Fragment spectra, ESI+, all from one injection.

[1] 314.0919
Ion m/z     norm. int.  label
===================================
297.0817    115
283.0922    71
279.0746    38
200.1118    40
199.1077    35
171.1125    50          C8H15N2O2+ (loss of C3HN3O2S)
165.0598    75
164.0566    44          C6H6N5O+ (loss of C5H10O3S)
154.0247    51          C5H4N3O3+ (loss of C6H12N2OS)
153.0407    427         C5H5N4O2+ (loss of C6H11NO2S)
145.0975    37
144.0193    36
143.0162    40
139.0501    106         C6H7N2O2+ (loss of C5H9N3O2S)
138.0548    39
137.0663    619
137.0461    42          C5H5N4O+ (loss of C6H11NO3S)
136.0619    1000        C5H6N5+ (loss of C6H10O4S)
128.0703    36
122.0714    36
116.0711    96          C5H10NO2+ (loss of C6H6N4O2S)
110.0717    46          C5H8N3+
106.0864    36
98.0322     449
97.0289     812         C5H5O2+
86.0605     38
84.0451     84          C4H6NO+
70.0658     212         C4H8N+
Best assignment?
[M+H]+ of C11H15N5O4S; a weak lead is 5'-Deoxy-5'-(methylsulfinyl)adenosine, C[S+]([O-])CC1OC(n2cnc3c(N)ncnc32)C(O)C1O or something close to it. Confidence 0.69. Retention 156 s.
Candidates for C11H15N5O4S [M+H]+, with the chance of each: 5'-Deoxy-5'-(methylsulfinyl)adenosine, C[S+]([O-])CC1OC(n2cnc3c(N)ncnc32)C(O)C1O, p=0.35; none of these, p=0.65

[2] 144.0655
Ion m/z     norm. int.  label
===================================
144.0656    1000        C6H10NO3+ precursor
126.0551    256         C6H8NO2+ (loss of H2O)
126.0268    615
116.9721    205
116.0709    161         C5H10NO2+ (loss of CO)
115.0505    491
114.0915    59
102.9706    65
102.0554    763         C4H8NO2+ (loss of C2H2O)
98.0968     74
98.0797     57
98.0605     435         C5H8NO+ (loss of CH2O2)
98.0322     220
97.0289     59          C5H5O2+ (loss of CH5NO)
96.0448     62          C5H6NO+ (loss of CH4O2)
87.0446     265         C4H7O2+ (loss of C2H3NO)
86.0606     58          C4H8NO+ (loss of C2H2O2)
85.0401     105
85.0290     526         C4H5O2+ (loss of C2H5NO)
84.9603     171
84.0450     376         C4H6NO+ (loss of C2H4O2)
80.0501     51          C5H6N+ (loss of CH2O2 + H2O)
74.0607     400         C3H8NO+ (loss of C3H2O2)
74.0243     51          C2H4NO2+ (loss of C4H6O)
73.0291     66          C3H5O2+ (loss of C3H5NO)
71.0498     84          C4H7O+ (loss of C2H3NO2)
70.0658     209         C4H8N+ (loss of C2H2O3)
70.0294     53          C3H4NO+ (loss of C3H6O2)
What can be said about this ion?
Likely formula C6H9NO3 ([M+H]+, ion C6H10NO3+). Confidence 0.80. Retention 160 s.

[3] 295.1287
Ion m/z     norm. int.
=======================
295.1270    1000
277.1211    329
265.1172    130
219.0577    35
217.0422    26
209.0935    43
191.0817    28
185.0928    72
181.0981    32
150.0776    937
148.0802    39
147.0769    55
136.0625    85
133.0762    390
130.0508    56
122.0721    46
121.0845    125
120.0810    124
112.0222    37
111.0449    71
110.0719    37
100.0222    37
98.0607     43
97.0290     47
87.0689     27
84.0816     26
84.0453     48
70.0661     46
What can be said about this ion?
Losses from the precursor: C6H10O5 to 133.0762. Low-mass fragments fit 150.0776 C6H8N5+, 147.0769 C5H11N2O3+, 136.0625 C5H6N5+, 133.0762 C8H9N2+, 120.0810 C8H10N+. Retention 164 s.

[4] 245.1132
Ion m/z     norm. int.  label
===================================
229.1085    36
191.0342    134
187.0956    38
186.0875    42
173.0924    40
158.0703    112
156.0657    59          C7H10NO3+ (loss of C3H7NO2)
150.0074    77
148.0606    178         C5H10NO4+ (loss of C5H7NO)
144.1024    58          C7H14NO2+ (loss of C3H3NO3)
120.0810    60          C8H10N+ (loss of C2H7NO5)
116.0597    544
115.0588    381
114.0553    1000        C5H8NO2+ (loss of C5H9NO3)
113.0713    81          C5H9N2O+ (loss of C5H8O4)
110.0606    85          C6H8NO+ (loss of C4H9NO4)
102.0554    114         C4H8NO2+ (loss of C6H9NO3)
100.1125    72          C6H14N+ (loss of C4H3NO5)
98.0496     34
97.0483     42
96.0450     142         C5H6NO+ (loss of C5H11NO4)
92.0598     53
90.0556     130         C3H8NO2+ (loss of C7H9NO3)
86.0970     67          C5H12N+ (loss of C5H5NO5)
86.0606     35
73.0291     43          C3H5O2+ (loss of C7H12N2O3)
72.0815     846         C4H10N+ (loss of C6H7NO5)
70.0659     168         C4H8N+ (loss of C6H9NO5)
Which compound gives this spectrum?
Best ion formula, uncertain: C10H17N2O5+. Confidence 0.59. Retention 171 s.
Candidates for C10H16N2O5 [M+H]+, with the chance of each: Prolylglutamic acid, O=C(O)CCC(NC(=O)C1CCCN1)C(=O)O, p=0.20; none of these, p=0.80

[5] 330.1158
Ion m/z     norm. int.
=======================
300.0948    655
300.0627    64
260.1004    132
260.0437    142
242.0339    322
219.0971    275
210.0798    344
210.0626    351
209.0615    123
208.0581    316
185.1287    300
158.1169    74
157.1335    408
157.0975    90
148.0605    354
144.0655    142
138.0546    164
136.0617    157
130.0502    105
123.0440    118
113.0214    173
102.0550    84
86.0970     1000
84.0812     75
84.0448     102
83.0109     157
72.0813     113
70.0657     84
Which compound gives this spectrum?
Ion formula C12H21NNaO8+; adduct and structure open. This scan alone may not settle the call. Retention 173 s.

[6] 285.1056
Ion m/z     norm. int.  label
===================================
285.1057    1000        C10H18N2NaO6+ precursor
267.0951    232         C10H16N2NaO5+ (loss of H2O)
249.0844    10
223.1053    172         C9H16N2NaO3+ (loss of CH2O3)
213.0846    59          C7H14N2NaO4+ (loss of C3H4O2)
195.0739    11          C7H12N2NaO3+ (loss of C3H6O3)
193.0950    12          C8H14N2NaO2+ (loss of C2H4O4)
178.0476    16          C7H9NNaO3+ (loss of C3H9NO3)
170.0423    46          C5H9NNaO4+ (loss of C5H9NO2)
167.0792    189         C6H12N2NaO2+ (loss of C4H6O4)
151.0843    47          C6H12N2NaO+ (loss of C4H6O5)
149.0687    5
138.0526    104         C5H9NNaO2+ (loss of C5H9NO4)
136.0369    47          C5H7NNaO2+ (loss of C5H11NO4)
134.0578    13          C6H9NNaO+ (loss of C4H9NO5)
113.0212    10          C3H6NaO3+ (loss of C7H12N2O3)
112.0371    16          C3H7NNaO2+ (loss of C7H11NO4)
108.0424    21          C4H7NNaO+ (loss of C6H11NO5)
Which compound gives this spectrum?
Likely formula C10H18N2O6 ([M+Na]+, ion C10H18N2NaO6+). Class: Carboxylic acids and derivatives. Confidence 0.89. Retention 174 s.

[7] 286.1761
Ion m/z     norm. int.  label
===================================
286.1764    152         C13H24N3O4+ precursor
268.1188    72
268.0977    80
224.1087    71
215.1392    598         C10H19N2O3+ (loss of C3H5NO)
214.0886    20
187.1080    57          C8H15N2O3+ (loss of C5H9NO)
183.1501    22
171.1122    15
169.1336    26
169.0972    233         C8H13N2O2+ (loss of C5H11NO2)
168.0828    52
167.0794    36
152.0878    11
144.0658    13
143.1179    25
141.1023    278         C7H13N2O+ (loss of C6H11NO3)
140.0819    143         C6H10N3O+ (loss of C7H14O3)
139.0567    25
138.0527    27
136.0371    14
124.0760    438         C7H10NO+ (loss of C6H14N2O3)
118.0867    20
116.0709    168         C5H10NO2+ (loss of C8H14N2O2)
97.0289     43          C5H5O2+ (loss of C8H19N3O2)
86.0970     49          C5H12N+
72.0815     105         C4H10N+
70.0659     1000        C4H8N+
Best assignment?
[M+H]+ of C13H23N3O4; a weak lead is Ala-Pro-Val, CC(N)C(=O)N1CCCC1C(=O)NC(C(=O)O)C(C)C or something close to it. Confidence 0.62. Retention 179 s.
Candidates for C13H23N3O4 [M+H]+, with the chance of each: Ala-Pro-Val, CC(N)C(=O)N1CCCC1C(=O)NC(C(=O)O)C(C)C, p=0.62; none of these, p=0.38

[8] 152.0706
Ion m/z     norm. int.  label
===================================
152.0702    1000        C8H10NO2+ precursor
135.0804    123
135.0298    12
134.0964    21
134.0601    67          C8H8NO+ (loss of H2O)
128.0454    13
124.0758    76          C7H10NO+ (loss of CO)
124.0394    6
110.0970    12
110.0603    111         C6H8NO+ (loss of C2H2O)
110.0353    15
109.1015    132
109.0648    11          C7H9O+ (loss of HNCO)
109.0522    15
107.0859    137
107.0495    193         C7H7O+ (loss of CH3NO)
106.0655    18          C7H8N+ (loss of CH2O2)
105.0703    12
96.0810     8
96.0448     25          C5H6NO+ (loss of C3H4O)
95.0496     69          C6H7O+ (loss of C2H3NO)
93.0703     72          C7H9+ (loss of CHNO2)
91.0547     25          C7H7+ (loss of CH3NO2)
84.0813     40
84.0448     8           C4H6NO+ (loss of C4H4O)
82.0656     11          C5H8N+ (loss of C3H2O2)
81.0704     24          C6H9+ (loss of C2HNO2)
79.0548     42          C6H7+ (loss of C2H3NO2)
What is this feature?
Likely formula C8H9NO2 ([M+H]+, ion C8H10NO2+). Confidence 0.78. Retention 185 s.

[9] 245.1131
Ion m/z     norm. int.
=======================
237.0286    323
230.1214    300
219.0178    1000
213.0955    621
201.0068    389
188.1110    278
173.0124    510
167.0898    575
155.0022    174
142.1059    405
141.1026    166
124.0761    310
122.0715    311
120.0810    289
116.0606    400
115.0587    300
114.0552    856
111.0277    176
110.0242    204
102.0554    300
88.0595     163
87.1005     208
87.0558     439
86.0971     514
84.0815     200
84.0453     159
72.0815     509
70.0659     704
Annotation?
Best ion formula, uncertain: C10H17N2O5+. This scan alone may not settle the call. Retention 186 s.

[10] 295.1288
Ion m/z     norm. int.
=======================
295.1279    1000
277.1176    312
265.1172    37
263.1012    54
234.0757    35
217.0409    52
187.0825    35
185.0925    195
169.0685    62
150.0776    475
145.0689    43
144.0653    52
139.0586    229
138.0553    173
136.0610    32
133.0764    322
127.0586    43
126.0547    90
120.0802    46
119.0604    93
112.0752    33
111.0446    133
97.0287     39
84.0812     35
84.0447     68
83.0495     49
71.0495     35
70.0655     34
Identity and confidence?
Best ion formula, uncertain: C14H19N2O5+. This scan alone may not settle the call. Retention 194 s.

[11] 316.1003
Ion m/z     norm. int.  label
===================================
316.1003    1000        C11H19NNaO8+ precursor
298.1774    12
298.0894    39          C11H17NNaO7+ (loss of H2O)
244.0792    175         C8H15NNaO6+ (loss of C3H4O2)
229.1179    6
226.0686    219         C8H13NNaO5+ (loss of C3H6O3)
217.1183    245
215.1392    5
208.0582    49          C8H11NNaO4+ (loss of C3H8O4)
201.1232    6
199.1074    19
197.1286    38
169.1336    40
166.0478    6
150.0779    5
148.0367    22          C6H7NNaO2+ (loss of C5H12O6)
138.0549    10
126.0550    11
120.0658    8
116.0710    22          C5H10NO2+
113.0213    25          C3H6NaO3+
98.0604     10
84.0449     6
83.0110     14          C2H4NaO2+
74.0607     6
72.0815     64          C4H10N+
70.0658     334         C4H8N+
Annotation?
[M+Na]+ of C11H19NO8; probably N-Acetylmuramic Acid, CC(=O)NC1C(O)OC(CO)C(O)C1OC(C)C(=O)O or a near isomer. Class: Organooxygen compounds. Confidence 0.81. Retention 197 s.
Candidates for C11H19NO8 [M+Na]+, with the chance of each: N-Acetylmuramic Acid, CC(=O)NC1C(O)OC(CO)C(O)C1OC(C)C(=O)O, p=0.62; CC(=O)NC1C(O)OC(CO)C(O)C1OC(=O)C(C)O, p=0.04; 2-Acetamido-4-O-(1-carboxyethyl)-2-deoxyglucose, CC(=O)NC1C(O)OC(CO)C(OC(C)C(=O)O)C1O, p=0.04; none of these, p=0.30

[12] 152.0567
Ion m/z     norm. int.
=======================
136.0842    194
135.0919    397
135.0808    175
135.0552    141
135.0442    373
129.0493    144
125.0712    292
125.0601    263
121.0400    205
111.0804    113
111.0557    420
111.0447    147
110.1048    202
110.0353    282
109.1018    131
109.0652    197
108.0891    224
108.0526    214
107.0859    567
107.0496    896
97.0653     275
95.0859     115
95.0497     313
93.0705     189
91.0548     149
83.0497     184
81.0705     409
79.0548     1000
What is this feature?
Best ion formula, uncertain: C5H6N5O+. Much of the strong signal is not assigned to this ion. Retention 199 s.

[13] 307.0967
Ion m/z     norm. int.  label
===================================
307.0949    374         C11H19N2O6S+ precursor
289.1257    18
289.0815    22
263.0607    22
261.0906    44          C10H17N2O4S+ (loss of CH2O2)
237.0462    18
219.0366    21
186.0760    43          C8H12NO4+ (loss of C3H7NO2S)
175.0414    48
174.0388    53
160.0968    135         C7H14NO3+ (loss of C4H5NO3S)
145.0686    28
144.0656    22
142.0863    935         C7H12NO2+ (loss of C4H7NO4S)
126.0551    21
124.0759    1000        C7H10NO+ (loss of C4H9NO5S)
122.0273    81          C3H8NO2S+ (loss of C8H11NO4)
120.0033    30
96.0812     80          C6H10N+
96.0450     16
85.0290     22
84.0451     16
82.0658     51          C5H8N+
81.0705     354         C6H9+
80.0501     400         C5H6N+
79.0549     76          C6H7+
76.0223     16
70.0657     29
What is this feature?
Likely formula C11H18N2O6S ([M+H]+, ion C11H19N2O6S+). Class: Carboxylic acids and derivatives. Confidence 0.87. Retention 199 s.

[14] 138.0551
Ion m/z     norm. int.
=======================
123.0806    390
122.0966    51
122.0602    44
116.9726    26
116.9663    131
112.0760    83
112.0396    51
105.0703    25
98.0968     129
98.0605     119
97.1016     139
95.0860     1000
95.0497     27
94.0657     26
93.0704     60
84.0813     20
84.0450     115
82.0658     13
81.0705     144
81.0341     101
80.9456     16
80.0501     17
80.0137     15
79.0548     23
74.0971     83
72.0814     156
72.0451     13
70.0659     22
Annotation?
Best ion formula, uncertain: C7H8NO2+. Possibly formed in the source. Much of the strong signal is not assigned to this ion. Retention 200 s.

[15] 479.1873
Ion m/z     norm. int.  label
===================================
225.9169    29
221.2034    28
206.0915    172
205.0909    132
204.0866    257         C8H14NO5+
188.0817    50
187.0791    38
186.0766    154         C8H12NO4+
174.0946    27
170.0708    54
169.0689    78
168.0660    191         C8H10NO3+
144.0658    165         C6H10NO3+
140.0598    161
139.0584    350
138.0551    1000        C7H8NO2+
127.0586    91
126.0551    274         C6H8NO2+
98.0605     50          C5H8NO+
97.0482     33
96.0450     105         C5H6NO+
85.0486     25
84.0451     122         C4H6NO+
Best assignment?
[M+H-H2O]+ of C19H32N2O13; probably (NAG)(NAM)-None, CC(=O)NC1C(OC2C(CO)OC(O)C(NC(C)=O)C2OC(C)C(=O)O)OC(CO)C(O)C1O or a near isomer. Confidence 0.78. Retention 214 s.
Candidates, with the chance of each: (NAG)(NAM)-None, CC(=O)NC1C(OC2C(CO)OC(O)C(NC(C)=O)C2OC(C)C(=O)O)OC(CO)C(O)C1O as [M+H-H2O]+, p=0.12; (NAG)(anNAM)-None, CC(=O)NC1C(OC2C3COC(O3)C(NC(C)=O)C2OC(C)C(=O)O)OC(CO)C(O)C1O as [M+H]+, p=0.04; none of these, p=0.84

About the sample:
Mass spectrometer: Q Exactive
This injection: run type: medium control; medium: MYM; extract: methanol
Project: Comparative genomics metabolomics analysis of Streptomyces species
